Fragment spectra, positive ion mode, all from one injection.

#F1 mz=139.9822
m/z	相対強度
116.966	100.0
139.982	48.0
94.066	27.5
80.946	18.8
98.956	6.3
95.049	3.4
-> Likely inorganic or metal-containing ion. Estimated probability 0.80. Eluted at 103 s.

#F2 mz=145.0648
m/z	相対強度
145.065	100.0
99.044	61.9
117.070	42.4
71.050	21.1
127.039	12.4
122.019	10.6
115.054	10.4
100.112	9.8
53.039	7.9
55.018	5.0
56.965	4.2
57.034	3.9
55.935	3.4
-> Composition C10H9O+; not identified further. Eluted at 100 s.

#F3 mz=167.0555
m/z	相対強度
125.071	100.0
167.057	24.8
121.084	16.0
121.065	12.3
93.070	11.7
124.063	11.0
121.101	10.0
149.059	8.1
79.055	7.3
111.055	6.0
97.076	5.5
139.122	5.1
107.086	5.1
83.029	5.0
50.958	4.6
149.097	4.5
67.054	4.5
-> Fragments with one fitting formula: 111.055 C5H7N2O+. Eluted at 128 s.

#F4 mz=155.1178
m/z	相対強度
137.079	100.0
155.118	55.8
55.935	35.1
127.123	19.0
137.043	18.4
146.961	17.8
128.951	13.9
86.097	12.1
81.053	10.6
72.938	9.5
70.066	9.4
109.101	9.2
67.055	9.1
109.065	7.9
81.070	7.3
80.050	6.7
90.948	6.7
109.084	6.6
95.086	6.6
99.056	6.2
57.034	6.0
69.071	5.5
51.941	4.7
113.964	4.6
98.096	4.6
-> Tentative composition C8H15N2O+. This scan alone may not settle the call. Much of the strong signal is not assigned to this ion. Eluted at 102 s.

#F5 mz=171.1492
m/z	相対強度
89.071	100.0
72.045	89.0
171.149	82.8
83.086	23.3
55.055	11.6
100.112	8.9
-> C9H19N2O+; most likely C9H18N2O as [M+H]+. No structure assigned. Estimated probability 0.90. Eluted at 105 s.
Possible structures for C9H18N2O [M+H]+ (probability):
- 3-Cyclohexyl-1,1-dimethylurea, CN(C)C(=O)NC1CCCCC1, p=14%
- not listed, p=86%
Assigned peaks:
- 171.149: precursor
- 100.112: C6H14N+ (loss of C3H5NO)
- 89.071: C3H9N2O+ (loss of C6H10)
- 83.086: C6H11+ (loss of C3H8N2O)
- 72.045: C3H6NO+ (loss of C6H13N)
- 55.055: C4H7+

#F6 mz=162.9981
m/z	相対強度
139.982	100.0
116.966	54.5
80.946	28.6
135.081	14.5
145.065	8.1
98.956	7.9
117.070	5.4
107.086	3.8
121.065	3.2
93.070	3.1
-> Likely inorganic or metal-containing ion. Estimated probability 0.80. Eluted at 101 s.

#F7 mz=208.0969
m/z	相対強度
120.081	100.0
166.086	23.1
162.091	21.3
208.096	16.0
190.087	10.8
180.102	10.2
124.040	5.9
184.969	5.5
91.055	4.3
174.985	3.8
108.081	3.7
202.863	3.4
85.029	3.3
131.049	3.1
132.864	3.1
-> [M+H]+ of C11H13NO3, probably N-acetylphenylalanine, CC(=O)NC(Cc1ccccc1)C(=O)O. Likely class: Carboxylic acids and derivatives. Estimated probability 0.88. Eluted at 120 s.
Possible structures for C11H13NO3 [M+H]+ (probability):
- N-acetylphenylalanine, CC(=O)NC(Cc1ccccc1)C(=O)O, p=88%
- not listed, p=12%
Assigned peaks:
- 208.096: precursor
- 190.087: C11H12NO2+ (loss of H2O)
- 180.102: C10H14NO2+ (loss of CO)
- 166.086: C9H12NO2+ (loss of C2H2O)
- 162.091: C10H12NO+ (loss of CH2O2)
- 124.040: C6H6NO2+ (loss of C5H8O)
- 120.081: C8H10N+ phenylalanine immonium
- 91.055: C7H7+ benzyl/tropylium

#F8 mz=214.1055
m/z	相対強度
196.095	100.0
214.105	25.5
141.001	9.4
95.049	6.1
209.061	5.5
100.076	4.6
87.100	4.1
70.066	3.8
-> Tentative composition C8H17NNaO4+. This scan alone may not settle the call. Estimated probability 0.73. Eluted at 106 s.
Assigned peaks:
- 214.105: precursor
- 196.095: C8H15NNaO3+ (loss of H2O)
- 100.076: C5H10NO+
- 95.049: C6H7O+

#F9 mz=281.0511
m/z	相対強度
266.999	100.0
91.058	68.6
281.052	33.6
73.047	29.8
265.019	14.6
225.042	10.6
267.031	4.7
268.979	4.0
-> Likely siloxane background ion. Estimated probability 0.95. Eluted at 129 s.

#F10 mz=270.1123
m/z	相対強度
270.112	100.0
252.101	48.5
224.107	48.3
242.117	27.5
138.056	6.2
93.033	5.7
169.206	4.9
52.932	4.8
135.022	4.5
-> Losses from the precursor: CO to 242.117, CH2O2 to 224.107. Fragments with one fitting formula: 93.033 C6H5O+. Eluted at 122 s.

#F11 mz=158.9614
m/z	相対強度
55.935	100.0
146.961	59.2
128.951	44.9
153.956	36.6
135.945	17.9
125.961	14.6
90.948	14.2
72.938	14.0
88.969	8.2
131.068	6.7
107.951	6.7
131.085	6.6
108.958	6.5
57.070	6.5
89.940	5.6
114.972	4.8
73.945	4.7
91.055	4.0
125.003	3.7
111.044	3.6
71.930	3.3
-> Likely inorganic or metal-containing ion. Estimated probability 0.80. Eluted at 127 s.

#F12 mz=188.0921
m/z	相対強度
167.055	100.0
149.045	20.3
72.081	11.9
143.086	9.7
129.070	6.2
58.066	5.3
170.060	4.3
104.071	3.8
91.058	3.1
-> Likely siloxane background ion. Estimated probability 0.95. Eluted at 121 s.

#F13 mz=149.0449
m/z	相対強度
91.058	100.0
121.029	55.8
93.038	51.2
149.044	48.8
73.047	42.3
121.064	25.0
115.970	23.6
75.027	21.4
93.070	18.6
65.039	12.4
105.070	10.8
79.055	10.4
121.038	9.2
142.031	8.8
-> Fragments with one fitting formula: 79.055 C6H7+. Eluted at 119 s.

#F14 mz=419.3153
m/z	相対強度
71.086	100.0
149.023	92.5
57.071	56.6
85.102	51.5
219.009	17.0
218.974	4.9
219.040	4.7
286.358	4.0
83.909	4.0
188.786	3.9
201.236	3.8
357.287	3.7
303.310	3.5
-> C26H43O4+; most likely C26H42O4 as [M+H]+. No structure assigned. Likely class: Benzene and substituted derivatives. Estimated probability 0.96. Eluted at 108 s.
Possible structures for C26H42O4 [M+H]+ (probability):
- Diisononyl phthalate, CC(C)CCCCCCOC(=O)c1ccccc1C(=O)OCCCCCCC(C)C, p=30%
- Bis(3,5,5-trimethylhexyl) phthalate, CC(CCOC(=O)c1ccccc1C(=O)OCCC(C)CC(C)(C)C)CC(C)(C)C, p=5%
- bis(2,4-dimethylheptyl) benzene-1,2-dicarboxylate, CCCC(C)CC(C)COC(=O)c1ccccc1C(=O)OCC(C)CC(C)CCC, p=3%
- not listed, p=62%
Assigned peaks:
- 149.023: C8H5O3+
- 85.102: C6H13+
- 71.086: C5H11+
- 57.071: C4H9+

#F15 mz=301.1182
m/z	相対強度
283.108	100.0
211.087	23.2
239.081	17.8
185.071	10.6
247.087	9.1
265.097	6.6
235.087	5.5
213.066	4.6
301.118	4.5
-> [M+H]+ of C16H16N2O4; best candidate, uncertain: 3,4,5-trihydroxy-1-(9H-pyrido[3,4-b]indol-1-yl)pentan-1-one, O=C(CC(O)C(O)CO)c1nccc2c1[nH]c1ccccc12. Estimated probability 0.64. Eluted at 103 s.
Possible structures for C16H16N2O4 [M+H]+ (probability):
- 3,4,5-trihydroxy-1-(9H-pyrido[3,4-b]indol-1-yl)pentan-1-one, O=C(CC(O)C(O)CO)c1nccc2c1[nH]c1ccccc12, p=64%
- 3,4,5-trihydroxy-2-(9H-pyrido[3,4-b]indol-1-yl)pentanal, O=CC(c1nccc2c1[nH]c1ccccc12)C(O)C(O)CO, p=3%
- not listed, p=33%
Assigned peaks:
- 301.118: precursor
- 283.108: C16H15N2O3+ (loss of H2O)
- 265.097: C16H13N2O2+ (loss of 2 H2O)
- 247.087: C16H11N2O+ (loss of 3 H2O)
- 239.081: C14H11N2O2+ (loss of C2H6O2)
- 235.087: C15H11N2O+ (loss of CH6O3)
- 213.066: C12H9N2O2+ (loss of C4H8O2)
- 211.087: C13H11N2O+ (loss of C3H6O3)
- 185.071: C11H9N2O+

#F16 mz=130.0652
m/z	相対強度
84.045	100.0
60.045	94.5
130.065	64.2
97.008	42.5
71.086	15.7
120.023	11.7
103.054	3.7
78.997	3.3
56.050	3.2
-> Tentative composition C9H8N+. This scan alone may not settle the call. Much of the strong signal is not assigned to this ion. Eluted at 124 s.

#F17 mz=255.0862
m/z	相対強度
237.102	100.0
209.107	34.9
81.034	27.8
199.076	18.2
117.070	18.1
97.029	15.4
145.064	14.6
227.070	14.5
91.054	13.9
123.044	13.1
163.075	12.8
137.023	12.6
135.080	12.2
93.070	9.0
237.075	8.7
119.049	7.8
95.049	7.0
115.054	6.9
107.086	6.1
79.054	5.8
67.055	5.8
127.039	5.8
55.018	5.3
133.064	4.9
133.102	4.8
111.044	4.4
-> Losses from the precursor: C5H8O4 to 123.044. Fragments with one fitting formula: 135.080 C9H11O+, 127.039 C6H7O3+, 123.044 C7H7O2+, 117.070 C9H9+, 115.054 C9H7+, 107.086 C8H11+, 97.029 C5H5O2+, 95.049 C6H7O+, 93.070 C7H9+, 91.054 C7H7+, 81.034 C5H5O+, 79.054 C6H7+, 67.055 C5H7+, 55.018 C3H3O+. Eluted at 124 s.

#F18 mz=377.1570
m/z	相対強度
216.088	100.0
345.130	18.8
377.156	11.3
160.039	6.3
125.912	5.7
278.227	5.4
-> [M+H]+ of C16H20N6O5; best candidate, uncertain: COC(=O)NC(CCc1c(C)nc2n(C)c3nc[nH]c3c(=O)n12)C(=O)OC. This scan alone may not settle the call. Estimated probability 0.68. Eluted at 124 s.
Possible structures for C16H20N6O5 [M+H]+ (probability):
- COC(=O)NC(CCc1c(C)nc2n(C)c3nc[nH]c3c(=O)n12)C(=O)OC, p=68%
- not listed, p=32%
Assigned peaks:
- 377.156: precursor
- 345.130: C15H17N6O4+ (loss of CH4O)
- 216.088: C10H10N5O+
- 160.039: C9H6NO2+

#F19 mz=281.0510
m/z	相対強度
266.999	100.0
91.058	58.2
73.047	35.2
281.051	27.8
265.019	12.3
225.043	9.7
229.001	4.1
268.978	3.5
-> Likely siloxane background ion. Estimated probability 0.95. Eluted at 108 s.

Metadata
Organisms in the study include: Botrytis cinerea, Bacillus subtilis
Mass spectrometer: Q Exactive HF
Sample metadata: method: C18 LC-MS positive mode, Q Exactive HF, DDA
Title: Botrytis-Bacillus - Interaction
Tags: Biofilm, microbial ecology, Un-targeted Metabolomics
